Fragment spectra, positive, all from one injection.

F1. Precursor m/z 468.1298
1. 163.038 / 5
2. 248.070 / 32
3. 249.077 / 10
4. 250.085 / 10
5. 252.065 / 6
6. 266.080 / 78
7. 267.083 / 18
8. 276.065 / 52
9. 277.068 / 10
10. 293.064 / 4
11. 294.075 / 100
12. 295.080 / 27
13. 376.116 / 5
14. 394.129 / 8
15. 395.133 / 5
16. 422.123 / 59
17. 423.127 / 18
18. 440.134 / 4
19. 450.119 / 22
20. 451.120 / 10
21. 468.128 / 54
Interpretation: Losses from the precursor: H2O to 450.119, CH2O2 to 422.123. No formula scored well. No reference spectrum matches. Elutes at 3.8 min.

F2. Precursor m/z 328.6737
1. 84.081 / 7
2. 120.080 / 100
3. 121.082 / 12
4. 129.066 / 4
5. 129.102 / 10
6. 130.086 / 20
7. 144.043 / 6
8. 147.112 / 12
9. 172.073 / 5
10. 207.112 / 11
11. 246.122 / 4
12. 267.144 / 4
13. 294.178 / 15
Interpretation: Fragments with one fitting formula: 120.080 C8H10N+, 84.081 C5H10N+. Commonly read as 120.080 (phenylalanine immonium), though other structures fit. No formula scored well. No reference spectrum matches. Elutes at 3.3 min.

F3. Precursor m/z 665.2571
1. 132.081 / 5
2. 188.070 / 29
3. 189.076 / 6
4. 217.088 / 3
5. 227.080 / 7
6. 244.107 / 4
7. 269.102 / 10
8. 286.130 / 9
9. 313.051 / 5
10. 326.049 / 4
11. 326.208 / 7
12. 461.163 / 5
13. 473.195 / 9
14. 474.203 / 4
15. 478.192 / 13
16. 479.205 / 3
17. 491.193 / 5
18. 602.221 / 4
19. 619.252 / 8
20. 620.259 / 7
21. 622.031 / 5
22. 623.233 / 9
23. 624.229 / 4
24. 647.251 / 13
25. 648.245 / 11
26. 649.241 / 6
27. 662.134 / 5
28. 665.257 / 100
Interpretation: Fragments with one fitting formula: 132.081 C9H10N+. No formula scored well. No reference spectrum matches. Elutes at 4.2 min.

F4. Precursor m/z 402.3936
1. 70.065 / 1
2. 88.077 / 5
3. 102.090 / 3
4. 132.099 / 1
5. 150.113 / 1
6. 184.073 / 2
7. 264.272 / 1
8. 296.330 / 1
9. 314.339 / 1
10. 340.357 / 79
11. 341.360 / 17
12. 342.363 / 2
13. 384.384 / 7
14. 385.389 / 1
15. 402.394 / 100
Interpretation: Tentatively 2-[2-(2-hydroxyethoxy)ethyl-octadecylamino]ethanol, CCCCCCCCCCCCCCCCCCN(CCO)CCOCCO or a related isomer (C24H51NO3, [M+H]+). Class: Organonitrogen compounds. (p = 0.70). Elutes at 7.8 min.
Structure candidates for C24H51NO3 [M+H]+, most likely first: 2-[2-(2-hydroxyethoxy)ethyl-octadecylamino]ethanol, CCCCCCCCCCCCCCCCCCN(CCO)CCOCCO, p=0.70; something else, p=0.30
Annotated peaks: m/z 340.357 C22H46NO+ (loss of C2H6O2); m/z 384.384 C24H50NO2+ (loss of H2O); m/z 402.394 C24H52NO3+ precursor

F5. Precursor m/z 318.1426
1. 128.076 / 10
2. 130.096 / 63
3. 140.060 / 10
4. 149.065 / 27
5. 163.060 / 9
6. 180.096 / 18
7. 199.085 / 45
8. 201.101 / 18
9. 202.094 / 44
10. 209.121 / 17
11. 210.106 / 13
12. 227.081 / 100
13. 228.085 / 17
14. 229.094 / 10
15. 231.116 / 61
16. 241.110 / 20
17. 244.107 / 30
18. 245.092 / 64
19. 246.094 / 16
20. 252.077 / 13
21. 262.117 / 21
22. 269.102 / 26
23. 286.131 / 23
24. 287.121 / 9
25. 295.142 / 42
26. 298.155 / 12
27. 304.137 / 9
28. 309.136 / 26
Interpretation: Likely formula C14H21N3O4 ([M+Na]+, ion C14H21N3NaO4+). Another ion of the same compound would help confirm this. (p = 0.72). Elutes at 3.0 min.
Annotated peaks: m/z 130.096 C5H12N3O+; m/z 199.085 C10H12N2NaO+; m/z 201.101 C12H13N2O+; m/z 202.094 C9H13N3NaO+; m/z 227.081 C13H11N2O2+ (loss of CH10NNaO2); m/z 229.094 C11H14N2NaO2+ (loss of C3H7NO2); m/z 244.107 C13H14N3O2+ (loss of CH7NaO2); m/z 245.092 C13H13N2O3+ (loss of CH8NNaO); m/z 262.117 C13H16N3O3+ (loss of CH5NaO)

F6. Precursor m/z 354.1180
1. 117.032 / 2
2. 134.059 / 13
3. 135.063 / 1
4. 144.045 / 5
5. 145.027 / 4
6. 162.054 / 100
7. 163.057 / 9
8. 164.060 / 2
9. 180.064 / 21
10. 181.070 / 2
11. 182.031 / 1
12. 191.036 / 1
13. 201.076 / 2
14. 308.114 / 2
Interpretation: Tentatively Nc1ccc(C=CC(=O)OC2CC(O)(C(=O)O)CC(O)C2O)cc1O or a related isomer (C16H19NO8, [M+H]+). Class: Organooxygen compounds. (p = 0.52). Elutes at 0.8 min.
Structure candidates for C16H19NO8 [M+H]+, most likely first: Nc1cc(C=CC(=O)OC2CC(O)(C(=O)O)CC(O)C2O)ccc1O, p=0.28; Nc1ccc(C=CC(=O)OC2CC(O)(C(=O)O)CC(O)C2O)cc1O, p=0.28; something else, p=0.44
Annotated peaks: m/z 134.059 C8H8NO+; m/z 162.054 C9H8NO2+; m/z 180.064 C9H10NO3+

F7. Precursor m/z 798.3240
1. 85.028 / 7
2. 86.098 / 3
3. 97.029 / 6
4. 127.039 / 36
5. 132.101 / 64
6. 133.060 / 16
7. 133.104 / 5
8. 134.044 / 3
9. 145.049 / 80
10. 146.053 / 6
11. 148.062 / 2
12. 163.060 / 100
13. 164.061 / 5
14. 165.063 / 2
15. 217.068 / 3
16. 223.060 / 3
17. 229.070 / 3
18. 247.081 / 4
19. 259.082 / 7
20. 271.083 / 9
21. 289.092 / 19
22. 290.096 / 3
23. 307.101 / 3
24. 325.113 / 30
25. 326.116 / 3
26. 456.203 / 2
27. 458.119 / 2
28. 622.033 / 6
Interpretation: Best ion formula, uncertain: C30H56NO23+. (p = 0.53). Elutes at 0.4 min.
Annotated peaks: m/z 85.028 C4H5O2+; m/z 97.029 C5H5O2+; m/z 127.039 C6H7O3+; m/z 132.101 C6H14NO2+; m/z 145.049 C6H9O4+; m/z 163.060 C6H11O5+; m/z 289.092 C12H17O8+; m/z 325.113 C12H21O10+

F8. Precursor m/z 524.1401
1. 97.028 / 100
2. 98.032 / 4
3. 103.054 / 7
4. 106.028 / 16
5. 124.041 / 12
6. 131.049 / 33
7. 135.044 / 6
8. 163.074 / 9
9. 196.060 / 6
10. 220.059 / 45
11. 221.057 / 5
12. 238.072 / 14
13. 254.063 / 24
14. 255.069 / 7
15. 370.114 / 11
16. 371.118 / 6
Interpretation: Likely formula C23H25NO13 ([M+H]+, ion C23H26NO13+). (p = 0.86). Elutes at 3.3 min.
Structure candidates for C23H25NO13 [M+H]+, most likely first: O=C(OCC1(O)COC(OC2C(Oc3ccc(O)c(C(=O)O)c3)OCC(O)C2O)C1O)c1cccnc1 (in silico), p=0.19; something else, p=0.81
Annotated peaks: m/z 97.028 C5H5O2+; m/z 103.054 C8H7+; m/z 106.028 C6H4NO+; m/z 131.049 C9H7O+; m/z 135.044 C8H7O2+; m/z 196.060 C9H10NO4+; m/z 220.059 C11H10NO4+

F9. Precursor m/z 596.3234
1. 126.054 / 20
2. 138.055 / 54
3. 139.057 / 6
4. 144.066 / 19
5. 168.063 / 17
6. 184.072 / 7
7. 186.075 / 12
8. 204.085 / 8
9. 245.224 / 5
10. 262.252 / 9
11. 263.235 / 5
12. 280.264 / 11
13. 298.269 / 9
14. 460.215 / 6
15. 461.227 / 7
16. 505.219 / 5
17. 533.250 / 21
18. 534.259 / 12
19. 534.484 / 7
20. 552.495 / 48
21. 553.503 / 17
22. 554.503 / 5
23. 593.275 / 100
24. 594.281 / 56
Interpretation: Fragments with one fitting formula: 144.066 C6H10NO3+, 138.055 C7H8NO2+. No formula scored well. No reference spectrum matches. Elutes at 8.8 min.

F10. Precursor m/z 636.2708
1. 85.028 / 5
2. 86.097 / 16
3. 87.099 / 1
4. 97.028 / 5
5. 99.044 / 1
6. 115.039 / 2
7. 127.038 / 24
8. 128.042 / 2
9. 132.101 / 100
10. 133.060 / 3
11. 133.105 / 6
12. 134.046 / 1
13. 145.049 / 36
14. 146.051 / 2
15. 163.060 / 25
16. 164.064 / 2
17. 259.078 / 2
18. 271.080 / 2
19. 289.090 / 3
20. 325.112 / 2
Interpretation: Fragments with one fitting formula: 163.060 C6H11O5+, 127.038 C6H7O3+, 86.097 C5H12N+. Commonly read as 163.060 (hexose oxonium), 86.097 (leucine or isoleucine immonium), though other structures fit. No formula scored well. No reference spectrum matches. Elutes at 0.4 min.

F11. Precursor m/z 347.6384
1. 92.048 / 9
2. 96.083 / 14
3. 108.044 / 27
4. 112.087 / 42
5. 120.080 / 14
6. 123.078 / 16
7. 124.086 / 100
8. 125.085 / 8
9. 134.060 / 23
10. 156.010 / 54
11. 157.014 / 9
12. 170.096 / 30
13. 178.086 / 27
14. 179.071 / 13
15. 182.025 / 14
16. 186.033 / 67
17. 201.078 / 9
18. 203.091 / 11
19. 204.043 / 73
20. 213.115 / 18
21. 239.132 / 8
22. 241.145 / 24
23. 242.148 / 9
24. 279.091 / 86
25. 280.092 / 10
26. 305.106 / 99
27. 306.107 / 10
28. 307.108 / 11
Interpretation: Fragments with one fitting formula: 124.086 C6H10N3+, 120.080 C8H10N+. No formula scored well. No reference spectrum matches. Elutes at 4.3 min.

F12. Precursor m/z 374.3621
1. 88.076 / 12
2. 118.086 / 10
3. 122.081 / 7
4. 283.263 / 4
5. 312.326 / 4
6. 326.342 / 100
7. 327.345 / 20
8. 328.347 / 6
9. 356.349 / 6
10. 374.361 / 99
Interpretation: Tentatively N,N-bis(2-hydroxyethyl)octadecan-1-amine oxide, CCCCCCCCCCCCCCCCCC[N+]([O-])(CCO)CCO or a related isomer (C22H47NO3, [M+H]+). Class: Organonitrogen compounds. (p = 0.65). Elutes at 7.8 min.
Structure candidates for C22H47NO3 [M+H]+, most likely first: N,N-bis(2-hydroxyethyl)octadecan-1-amine oxide, CCCCCCCCCCCCCCCCCC[N+]([O-])(CCO)CCO, p=0.65; something else, p=0.35
Annotated peaks: m/z 88.076 C4H10NO+; m/z 118.086 C5H12NO2+; m/z 122.081 C4H12NO3+; m/z 326.342 C21H44NO+ (loss of CH4O2); m/z 374.361 C22H48NO3+ precursor

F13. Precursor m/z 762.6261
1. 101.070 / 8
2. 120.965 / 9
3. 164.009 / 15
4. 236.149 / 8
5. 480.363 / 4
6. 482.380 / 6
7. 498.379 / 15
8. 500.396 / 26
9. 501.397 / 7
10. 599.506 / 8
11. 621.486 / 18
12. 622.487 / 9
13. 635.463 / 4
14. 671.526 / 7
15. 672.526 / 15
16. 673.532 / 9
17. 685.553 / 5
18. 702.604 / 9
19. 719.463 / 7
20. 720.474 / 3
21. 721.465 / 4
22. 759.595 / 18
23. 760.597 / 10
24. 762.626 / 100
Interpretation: Losses from the precursor: C2H4O2 to 702.604. Fragments with one fitting formula: 101.070 C4H9N2O+. No formula scored well. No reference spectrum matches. Elutes at 12.3 min.

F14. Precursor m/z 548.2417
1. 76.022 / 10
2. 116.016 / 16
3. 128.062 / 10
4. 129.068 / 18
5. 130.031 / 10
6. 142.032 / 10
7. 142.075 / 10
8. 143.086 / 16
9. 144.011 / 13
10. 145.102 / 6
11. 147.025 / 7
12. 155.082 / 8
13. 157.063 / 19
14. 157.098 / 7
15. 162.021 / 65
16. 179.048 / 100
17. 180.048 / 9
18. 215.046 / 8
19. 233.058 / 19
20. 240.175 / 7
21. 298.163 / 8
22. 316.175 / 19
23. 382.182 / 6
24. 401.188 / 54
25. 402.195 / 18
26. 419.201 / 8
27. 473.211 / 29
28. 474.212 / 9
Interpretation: Likely formula C27H37N3O7S ([M+H]+, ion C27H38N3O7S+). Class: Carboxylic acids and derivatives. (p = 0.84). Elutes at 6.0 min.
Structure candidates for C27H37N3O7S [M+H]+, most likely first: CCCCCC#CCC#CCC#CCCCC(=O)NC(CCC(=O)NC(CS)C(=O)NCC(=O)O)C(=O)O (in silico), p=0.16; CCCCCCC=CC=CC#CC#CC(CC=O)SCC(NC(=O)CCC(N)C(=O)O)C(=O)NCC(=O)O (in silico), p=0.04; something else, p=0.80
Annotated peaks: m/z 116.016 C4H6NOS+; m/z 130.031 C5H8NOS+; m/z 142.032 C6H8NOS+; m/z 143.086 C11H11+; m/z 144.011 C5H6NO2S+; m/z 147.025 C9H7S+; m/z 157.063 C9H7N3+•; m/z 162.021 C5H8NO3S+; m/z 180.048 C9H10NOS+; m/z 240.175 C17H22N+; m/z 316.175 C15H26NO6+; m/z 382.182 C23H28NO2S+; m/z 401.188 C22H29N2O3S+

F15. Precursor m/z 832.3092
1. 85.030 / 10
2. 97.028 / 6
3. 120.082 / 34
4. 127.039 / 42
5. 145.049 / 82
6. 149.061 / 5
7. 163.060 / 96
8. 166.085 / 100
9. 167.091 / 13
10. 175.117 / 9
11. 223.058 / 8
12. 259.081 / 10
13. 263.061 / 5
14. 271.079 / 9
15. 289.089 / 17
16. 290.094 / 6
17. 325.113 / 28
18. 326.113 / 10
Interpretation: Best ion formula, uncertain: C33H54NO23+. (p = 0.59). Elutes at 0.6 min.
Annotated peaks: m/z 97.028 C5H5O2+; m/z 127.039 C6H7O3+; m/z 145.049 C6H9O4+; m/z 163.060 C6H11O5+; m/z 166.085 C9H12NO2+; m/z 259.081 C11H15O7+; m/z 263.061 C6H15O11+; m/z 271.079 C12H15O7+; m/z 325.113 C12H21O10+; m/z 326.113 C19H18O5+•

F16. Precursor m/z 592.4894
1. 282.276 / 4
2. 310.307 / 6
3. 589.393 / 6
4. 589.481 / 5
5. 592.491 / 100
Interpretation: Composition C34H67NNaO5+; not identified further. Another ion of the same compound would help confirm this. Elutes at 10.3 min.

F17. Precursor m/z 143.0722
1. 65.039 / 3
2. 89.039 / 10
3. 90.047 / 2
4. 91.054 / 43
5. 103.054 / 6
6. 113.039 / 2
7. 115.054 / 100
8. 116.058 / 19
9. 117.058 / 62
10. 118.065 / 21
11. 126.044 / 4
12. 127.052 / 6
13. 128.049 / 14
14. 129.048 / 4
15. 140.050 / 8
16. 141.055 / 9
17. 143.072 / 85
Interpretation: Fragments with one fitting formula: 128.049 C9H6N+, 115.054 C9H7+, 103.054 C8H7+, 91.054 C7H7+, 89.039 C7H5+. Commonly read as 91.054 (benzyl or tropylium), though other structures fit. No formula scored well. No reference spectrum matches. Elutes at 0.9 min.

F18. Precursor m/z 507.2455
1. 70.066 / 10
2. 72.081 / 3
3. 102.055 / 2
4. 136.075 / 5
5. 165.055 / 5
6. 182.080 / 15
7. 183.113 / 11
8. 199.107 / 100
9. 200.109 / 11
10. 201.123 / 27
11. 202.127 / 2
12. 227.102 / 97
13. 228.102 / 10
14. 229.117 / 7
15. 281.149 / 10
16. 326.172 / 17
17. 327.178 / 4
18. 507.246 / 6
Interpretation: Best ion formula, uncertain: C24H35N4O8+. (p = 0.74). Elutes at 2.6 min.
Annotated peaks: m/z 136.075 C8H10NO+; m/z 165.055 C9H9O3+; m/z 182.080 C9H12NO3+; m/z 183.113 C9H15N2O2+; m/z 199.107 C9H15N2O3+; m/z 201.123 C9H17N2O3+; m/z 227.102 C10H15N2O4+; m/z 228.102 C14H14NO2+; m/z 229.117 C10H17N2O4+; m/z 281.149 C14H21N2O4+; m/z 507.246 C24H35N4O8+ precursor

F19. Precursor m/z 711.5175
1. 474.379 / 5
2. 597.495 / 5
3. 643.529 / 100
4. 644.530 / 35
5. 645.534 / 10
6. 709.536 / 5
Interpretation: Best ion formula, uncertain: C42H72NaO7+. Another ion of the same compound would help confirm this. (p = 0.53). Elutes at 12.8 min.
Annotated peaks: m/z 643.529 C41H71O5+ (loss of CHNaO2)

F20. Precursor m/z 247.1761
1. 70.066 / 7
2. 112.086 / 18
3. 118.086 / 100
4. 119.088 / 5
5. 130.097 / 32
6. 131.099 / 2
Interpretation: Ranked ion formulas (unconfirmed): C10H23N4O3+, score 0.83. Top candidate: [M+H]+ of C10H22N4O3. Assuming C10H23N4O3+: assigned ions: 130.097 C5H12N3O+, 118.086 C5H12NO2+, 112.086 C5H10N3+, 70.066 C4H8N+. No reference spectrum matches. Elutes at 0.3 min.

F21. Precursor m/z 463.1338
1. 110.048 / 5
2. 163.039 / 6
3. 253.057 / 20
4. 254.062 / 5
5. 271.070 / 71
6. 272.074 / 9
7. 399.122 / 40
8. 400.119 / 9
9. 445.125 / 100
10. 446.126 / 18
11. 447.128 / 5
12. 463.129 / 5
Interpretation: Ranked ion formulas (unconfirmed): C19H23ClF3N4O4+, score 0.12. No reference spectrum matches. Elutes at 1.6 min.

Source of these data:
Source given for the study: food metagenome
MS platform: maXis
This injection: material: food and beverage; extract: ethanol; method: C18 RP-UHPLC, Bruker maXis Impact Q-TOF, positive mode LC-MS/MS
Dataset: Global Foodomics dataset 3500
Tags: food
